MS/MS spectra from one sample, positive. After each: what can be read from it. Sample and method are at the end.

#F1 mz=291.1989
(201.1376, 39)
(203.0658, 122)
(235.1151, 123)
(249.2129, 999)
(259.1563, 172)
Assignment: Composition C18H27O3+; not identified further. This scan alone may not settle the call. Much of the strong signal is not assigned to this ion. Retention 11.0 min.

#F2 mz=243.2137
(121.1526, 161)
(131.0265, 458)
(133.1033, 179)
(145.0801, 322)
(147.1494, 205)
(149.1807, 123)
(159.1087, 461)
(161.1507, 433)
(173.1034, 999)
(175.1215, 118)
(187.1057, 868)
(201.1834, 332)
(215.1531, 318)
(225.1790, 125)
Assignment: Small ions: 147.1494 C7H19N2O+, 133.1033 C10H13+. No formula scored well. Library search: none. Retention 11.2 min.

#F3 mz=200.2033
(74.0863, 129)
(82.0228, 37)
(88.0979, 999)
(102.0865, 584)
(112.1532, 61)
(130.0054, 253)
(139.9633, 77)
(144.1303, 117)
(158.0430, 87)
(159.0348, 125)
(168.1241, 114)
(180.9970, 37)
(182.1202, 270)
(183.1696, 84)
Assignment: Best ion formula, uncertain: C12H26NO+. This scan alone may not settle the call. Much of the strong signal is not assigned to this ion. Retention 11.3 min.

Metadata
Organism or sample type: Mus musculus
Acquired on: LTQ Orbitrap Velos
Preparation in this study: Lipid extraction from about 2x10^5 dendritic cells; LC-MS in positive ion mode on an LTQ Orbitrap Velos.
Run details: material: dendritic cells; treatment: mock inoculum; method: lipidomics, positive mode, LTQ Orbitrap Velos; time: 8 h
Study: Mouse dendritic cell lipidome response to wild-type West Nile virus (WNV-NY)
